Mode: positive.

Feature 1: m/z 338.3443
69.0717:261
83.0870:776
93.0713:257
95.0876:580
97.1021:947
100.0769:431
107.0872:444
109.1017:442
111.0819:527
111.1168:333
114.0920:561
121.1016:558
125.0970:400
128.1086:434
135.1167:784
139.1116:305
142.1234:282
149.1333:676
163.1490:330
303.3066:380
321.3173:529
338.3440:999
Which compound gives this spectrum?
A weak lead: FA 22:1 amide, C22H43NO, [M+H]+. (p = 0.50). tR 9.7 min.
Peak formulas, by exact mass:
- m/z 338.3440 C22H44NO+ (precursor)
- m/z 321.3173 C22H41O+ (NH3 lost)
- m/z 303.3066 C22H39+ (H2O + NH3 lost)
- m/z 163.1490 C12H19+ (C10H25NO lost)
- m/z 149.1333 C11H17+ (C11H27NO lost)
- m/z 142.1234 C8H16NO+ (C14H28 lost)
- m/z 139.1116 C9H15O+ (C13H29N lost)
- m/z 135.1167 C10H15+
- m/z 125.0970 C8H13O+
- m/z 121.1016 C9H13+
- m/z 114.0920 C6H12NO+
- m/z 111.1168 C8H15+
- m/z 111.0819 C7H11O+
- m/z 109.1017 C8H13+
- m/z 100.0769 C5H10NO+
- m/z 97.1021 C7H13+
- m/z 93.0713 C7H9+
- m/z 83.0870 C6H11+

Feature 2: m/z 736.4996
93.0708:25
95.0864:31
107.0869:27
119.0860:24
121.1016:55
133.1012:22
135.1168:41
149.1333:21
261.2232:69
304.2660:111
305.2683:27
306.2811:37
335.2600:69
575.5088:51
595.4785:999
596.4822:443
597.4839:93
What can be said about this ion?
The ion is C41H71NO8P+. tR 9.8 min.

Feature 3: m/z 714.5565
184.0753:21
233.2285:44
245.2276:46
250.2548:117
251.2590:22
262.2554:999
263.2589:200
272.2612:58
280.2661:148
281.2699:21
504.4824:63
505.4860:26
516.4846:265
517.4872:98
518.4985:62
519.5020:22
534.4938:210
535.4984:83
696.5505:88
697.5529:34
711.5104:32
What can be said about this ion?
A weak lead: HexCer 34:2;O3, C40H75NO9, [M+H]+. A better scan would help confirm this. (p = 0.83). tR 9.9 min.
Peak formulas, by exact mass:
- m/z 504.4824 C33H62NO2+
- m/z 280.2661 C18H34NO+
- m/z 262.2554 C18H32N+
- m/z 250.2548 C17H32N+
- m/z 245.2276 C18H29+
- m/z 233.2285 C17H29+

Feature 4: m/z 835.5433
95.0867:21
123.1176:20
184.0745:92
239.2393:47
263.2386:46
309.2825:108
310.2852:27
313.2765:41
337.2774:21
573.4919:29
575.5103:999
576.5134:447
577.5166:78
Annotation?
C43H80O13P+; most likely C43H79O13P as [M+H]+. No structure assigned. (p = 0.88). tR 10.0 min.
Peak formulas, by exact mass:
- m/z 575.5103 C34H72O4P+
- m/z 313.2765 C19H37O3+
- m/z 263.2386 C18H31O+
- m/z 239.2393 C16H31O+

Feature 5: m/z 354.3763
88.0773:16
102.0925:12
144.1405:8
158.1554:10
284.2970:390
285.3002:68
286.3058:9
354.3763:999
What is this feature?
C23H48NO+; most likely C23H47NO as [M+H]+. No structure assigned. (p = 1.00). tR 10.1 min.
Structure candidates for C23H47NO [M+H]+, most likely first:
- amylamine-C18:0, CCCCCCCCCCCCCCCCCC(=O)NCCCCC, p=0.30
- N-(3-methylbutyl)octadecanamide, CCCCCCCCCCCCCCCCCC(=O)NCCC(C)C, p=0.14
- CCCCCNC(=O)CCCCCCCCCCCCCCC(C)C (in silico), p=0.05
- CCCCCCCCCCCCCCCCCC(=O)NCC(C)CC (in silico), p=0.04
- something else, p=0.47
Peak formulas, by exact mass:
- m/z 354.3763 C23H48NO+ (precursor)
- m/z 284.2970 C18H38NO+ (C5H10 lost)

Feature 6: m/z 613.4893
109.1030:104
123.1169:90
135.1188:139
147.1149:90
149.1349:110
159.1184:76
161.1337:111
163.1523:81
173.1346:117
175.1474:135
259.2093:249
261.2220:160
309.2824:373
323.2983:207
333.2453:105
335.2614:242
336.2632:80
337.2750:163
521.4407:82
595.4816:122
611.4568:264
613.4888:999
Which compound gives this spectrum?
Tentative composition C39H65O5+. A better scan would help confirm this. tR 10.1 min.

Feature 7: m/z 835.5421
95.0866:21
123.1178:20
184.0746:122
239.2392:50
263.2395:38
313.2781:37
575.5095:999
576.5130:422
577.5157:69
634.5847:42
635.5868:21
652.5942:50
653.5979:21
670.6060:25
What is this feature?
A weak lead: PI 34:2, C43H79O13P, [M+H]+. (p = 0.63). tR 10.5 min.
Peak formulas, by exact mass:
- m/z 575.5095 C34H72O4P+
- m/z 239.2392 C16H31O+

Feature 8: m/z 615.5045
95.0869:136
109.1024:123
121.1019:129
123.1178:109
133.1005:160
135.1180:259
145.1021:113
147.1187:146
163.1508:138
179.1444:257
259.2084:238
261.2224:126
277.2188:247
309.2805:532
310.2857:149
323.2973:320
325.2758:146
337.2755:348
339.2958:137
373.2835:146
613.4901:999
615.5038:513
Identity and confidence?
Tentative composition C39H67O5+. A better scan would help confirm this. (p = 0.85). tR 10.5 min.
Peak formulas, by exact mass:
- m/z 615.5038 C39H67O5+ (precursor)
- m/z 337.2755 C21H37O3+
- m/z 325.2758 C20H37O3+
- m/z 323.2973 C21H39O2+
- m/z 309.2805 C20H37O2+
- m/z 277.2188 C18H29O2+
- m/z 261.2224 C18H29O+
- m/z 179.1444 C12H19O+
- m/z 145.1021 C11H13+
- m/z 135.1180 C10H15+
- m/z 133.1005 C10H13+
- m/z 123.1178 C9H15+
- m/z 121.1019 C9H13+
- m/z 109.1024 C8H13+
- m/z 95.0869 C7H11+

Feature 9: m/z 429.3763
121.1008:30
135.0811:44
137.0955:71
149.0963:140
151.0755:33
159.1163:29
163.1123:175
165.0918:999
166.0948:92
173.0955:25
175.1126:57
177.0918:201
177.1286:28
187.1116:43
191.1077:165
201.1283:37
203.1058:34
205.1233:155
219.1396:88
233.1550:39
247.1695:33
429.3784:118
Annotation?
Tentative composition C29H49O2+. A better scan would help confirm this. (p = 0.74). tR 10.5 min.
Structure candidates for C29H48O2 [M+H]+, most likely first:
- C=C(C)CCCC(C)CCCC(C)CCCC1(C)CCc2c(C)c(O)c(C)c(C)c2O1, p=0.24
- something else, p=0.76
Peak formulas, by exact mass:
- m/z 219.1396 C14H19O2+
- m/z 205.1233 C13H17O2+
- m/z 191.1077 C12H15O2+
- m/z 187.1116 C13H15O+
- m/z 177.0918 C11H13O2+
- m/z 175.1126 C12H15O+
- m/z 165.0918 C10H13O2+
- m/z 163.1123 C11H15O+
- m/z 149.0963 C10H13O+
- m/z 137.0955 C9H13O+
- m/z 135.0811 C9H11O+

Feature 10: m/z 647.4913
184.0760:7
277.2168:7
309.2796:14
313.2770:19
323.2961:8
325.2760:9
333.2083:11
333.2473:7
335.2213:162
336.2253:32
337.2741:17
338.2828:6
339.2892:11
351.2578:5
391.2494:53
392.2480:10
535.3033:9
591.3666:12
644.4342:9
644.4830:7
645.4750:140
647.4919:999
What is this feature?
C37H68NaO7+; most likely C37H68O7 as [M+Na]+. No structure assigned. tR 10.5 min.

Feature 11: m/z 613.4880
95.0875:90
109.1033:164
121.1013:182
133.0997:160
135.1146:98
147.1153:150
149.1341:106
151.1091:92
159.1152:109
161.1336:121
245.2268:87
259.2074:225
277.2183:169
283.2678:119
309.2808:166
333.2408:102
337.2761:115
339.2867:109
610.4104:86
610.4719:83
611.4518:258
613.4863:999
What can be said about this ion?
Tentative composition C39H65O5+. (p = 0.76). tR 10.5 min.
Peak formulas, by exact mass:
- m/z 613.4863 C39H65O5+ (precursor)
- m/z 339.2867 C21H39O3+
- m/z 337.2761 C21H37O3+
- m/z 333.2408 C21H33O3+
- m/z 309.2808 C20H37O2+
- m/z 277.2183 C18H29O2+
- m/z 259.2074 C18H27O+
- m/z 245.2268 C18H29+
- m/z 161.1336 C12H17+
- m/z 159.1152 C12H15+
- m/z 147.1153 C11H15+
- m/z 135.1146 C10H15+
- m/z 133.0997 C10H13+
- m/z 121.1013 C9H13+

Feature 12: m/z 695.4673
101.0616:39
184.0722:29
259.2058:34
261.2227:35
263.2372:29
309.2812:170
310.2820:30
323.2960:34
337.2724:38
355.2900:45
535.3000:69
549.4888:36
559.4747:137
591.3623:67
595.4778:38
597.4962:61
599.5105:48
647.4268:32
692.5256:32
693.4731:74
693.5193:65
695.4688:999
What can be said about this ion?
Tentative composition C39H68O8P+. (p = 0.66). tR 10.6 min.
Peak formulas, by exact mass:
- m/z 695.4688 C39H68O8P+ (precursor)
- m/z 559.4747 C36H63O4+ (C3H5O4P lost)
- m/z 549.4888 C35H65O4+ (C4H3O4P lost)
- m/z 337.2724 C21H37O3+
- m/z 323.2960 C21H39O2+
- m/z 309.2812 C20H37O2+
- m/z 263.2372 C18H31O+
- m/z 261.2227 C18H29O+
- m/z 259.2058 C18H27O+

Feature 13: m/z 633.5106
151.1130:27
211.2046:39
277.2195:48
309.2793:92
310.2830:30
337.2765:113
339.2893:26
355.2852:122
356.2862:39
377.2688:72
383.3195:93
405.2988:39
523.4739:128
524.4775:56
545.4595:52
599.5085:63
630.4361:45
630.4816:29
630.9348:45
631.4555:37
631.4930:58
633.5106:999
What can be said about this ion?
C37H70NaO6+; most likely C37H70O6 as [M+Na]+. No structure assigned. Likely class: Glycerolipids. A better scan would help confirm this. (p = 0.89). tR 10.6 min.
Peak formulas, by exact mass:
- m/z 633.5106 C37H70NaO6+ (precursor)
- m/z 545.4595 C35H61O4+ (C2H9NaO2 lost)
- m/z 405.2988 C23H42NaO4+
- m/z 377.2688 C21H38NaO4+
- m/z 337.2765 C21H37O3+
- m/z 211.2046 C14H27O+
- m/z 151.1130 C10H15O+

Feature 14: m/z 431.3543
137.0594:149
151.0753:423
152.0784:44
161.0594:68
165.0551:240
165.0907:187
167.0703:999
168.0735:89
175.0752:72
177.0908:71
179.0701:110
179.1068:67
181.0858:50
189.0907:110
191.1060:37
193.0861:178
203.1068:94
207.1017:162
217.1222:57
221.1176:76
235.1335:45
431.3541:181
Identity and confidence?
C28H47O3+; most likely C28H46O3 as [M+H]+. No structure assigned. (p = 0.72). tR 10.6 min.
Structure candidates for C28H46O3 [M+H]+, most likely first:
- CC1=C(C)C2=C(CCC(C)(CCCC(C)CCCC(C)CCCC(C)C)O2)C(=O)C1=O, p=0.11
- CC(=CCC1=C(O)C(C)=C(C)C(=O)C1=O)CCCC(C)CCCC(C)CCCC(C)C, p=0.06
- Cc1c(O)cc2c(c1C)OC(C)(CCCC(C)CCCC(C)CCCC(C)C)CC2=O, p=0.05
- Cc1c(O)cc2c(c1C=O)OC(C)(CCCC(C)CCCC(C)CCCC(C)C)CC2, p=0.03
- something else, p=0.75
Peak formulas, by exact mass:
- m/z 431.3541 C28H47O3+ (precursor)
- m/z 235.1335 C14H19O3+ (C14H28 lost)
- m/z 221.1176 C13H17O3+
- m/z 217.1222 C14H17O2+
- m/z 207.1017 C12H15O3+
- m/z 203.1068 C13H15O2+
- m/z 193.0861 C11H13O3+
- m/z 189.0907 C12H13O2+
- m/z 181.0858 C10H13O3+
- m/z 179.1068 C11H15O2+
- m/z 179.0701 C10H11O3+
- m/z 177.0908 C11H13O2+
- m/z 175.0752 C11H11O2+
- m/z 167.0703 C9H11O3+
- m/z 165.0907 C10H13O2+
- m/z 165.0551 C9H9O3+
- m/z 161.0594 C10H9O2+
- m/z 151.0753 C9H11O2+
- m/z 137.0594 C8H9O2+

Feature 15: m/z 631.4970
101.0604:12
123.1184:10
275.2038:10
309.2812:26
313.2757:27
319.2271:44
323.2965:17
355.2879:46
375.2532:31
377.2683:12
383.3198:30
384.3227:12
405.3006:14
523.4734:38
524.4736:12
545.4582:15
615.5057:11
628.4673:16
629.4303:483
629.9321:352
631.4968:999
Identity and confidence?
Tentative composition C37H68NaO6+. A better scan would help confirm this. tR 10.7 min.

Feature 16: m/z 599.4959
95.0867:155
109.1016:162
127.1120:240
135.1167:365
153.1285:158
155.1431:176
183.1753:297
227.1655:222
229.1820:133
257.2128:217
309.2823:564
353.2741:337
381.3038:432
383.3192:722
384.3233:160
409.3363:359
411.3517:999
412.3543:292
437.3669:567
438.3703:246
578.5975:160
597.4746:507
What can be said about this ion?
Tentative composition C37H68NaO4+. Another ion of the same compound would help confirm this. tR 10.8 min.

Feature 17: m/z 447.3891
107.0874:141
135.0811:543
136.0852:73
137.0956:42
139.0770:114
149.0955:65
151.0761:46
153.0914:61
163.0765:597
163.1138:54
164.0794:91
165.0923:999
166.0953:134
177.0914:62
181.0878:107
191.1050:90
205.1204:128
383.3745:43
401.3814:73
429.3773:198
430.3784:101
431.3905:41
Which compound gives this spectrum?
C29H51O3+; most likely C29H50O3 as [M+H]+. No structure assigned. Likely class: Prenol lipids. (p = 0.85). tR 10.9 min.
Structure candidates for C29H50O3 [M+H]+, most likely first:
- Tocopherylquinone, CC1=C(C)C(=O)C(CCC(C)(O)CCCC(C)CCCC(C)CCCC(C)C)=C(C)C1=O, p=0.50
- CC1=C(C)C(=O)C2(CCC(C)CCCC(C)CCCC(C)CCCC(C)C)OC2(C)C1=O, p=0.06
- CC1=C(C)C2=C(CCC(C)(CCCC(C)CCCC(C)CCCC(C)C)O2)C(C)(O)C1=O, p=0.06
- Cc1c(O)c(C)c2c(c1CO)OC(C)(CCCC(C)CCCC(C)CCCC(C)C)CC2, p=0.05
- CC1=C(C)C(C)(O)C(=O)C2=C1OC(C)(CCCC(C)CCCC(C)CCCC(C)C)CC2, p=0.04
- something else, p=0.29
Peak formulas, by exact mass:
- m/z 401.3814 C28H49O+ (CH2O2 lost)
- m/z 205.1204 C13H17O2+
- m/z 191.1050 C12H15O2+
- m/z 177.0914 C11H13O2+
- m/z 165.0923 C10H13O2+
- m/z 163.0765 C10H11O2+
- m/z 153.0914 C9H13O2+
- m/z 151.0761 C9H11O2+
- m/z 149.0955 C10H13O+
- m/z 137.0956 C9H13O+
- m/z 135.0811 C9H11O+

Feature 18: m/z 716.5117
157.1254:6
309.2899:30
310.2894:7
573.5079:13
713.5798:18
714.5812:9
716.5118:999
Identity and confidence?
Tentative composition C39H73NO8P+. What was isolated is the M+2 isotope of that ion. tR 11.2 min.

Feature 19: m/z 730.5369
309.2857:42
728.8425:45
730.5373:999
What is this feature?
The ion is C40H77NO8P+. A better scan would help confirm this. tR 11.7 min.

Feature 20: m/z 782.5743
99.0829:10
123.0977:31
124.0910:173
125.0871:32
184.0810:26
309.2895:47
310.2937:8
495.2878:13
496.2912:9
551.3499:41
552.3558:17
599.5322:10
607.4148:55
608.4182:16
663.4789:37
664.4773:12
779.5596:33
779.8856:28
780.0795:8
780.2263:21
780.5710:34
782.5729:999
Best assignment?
Tentative composition C42H82NNaO8P+. A better scan would help confirm this. tR 11.8 min.

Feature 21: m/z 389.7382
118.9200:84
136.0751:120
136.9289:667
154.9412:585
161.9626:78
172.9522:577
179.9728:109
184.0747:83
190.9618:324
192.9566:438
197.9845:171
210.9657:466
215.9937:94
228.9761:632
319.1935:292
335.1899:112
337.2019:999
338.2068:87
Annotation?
Reads as inorganic or metal-containing ion. (p = 0.80). tR 13.3 min.

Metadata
Source given for the study: food metagenome
Mass spectrometer: maXis
Sample metadata: food category: food_source_complex; material: PowerBar; extract: ethanol-water (19:1); setting: solid material, frozen; method: C18 reverse phase UHPLC, ESI positive, Bruker maXis impact HD
Project: GFOP - Food - Beverage - Data set 1
Keywords: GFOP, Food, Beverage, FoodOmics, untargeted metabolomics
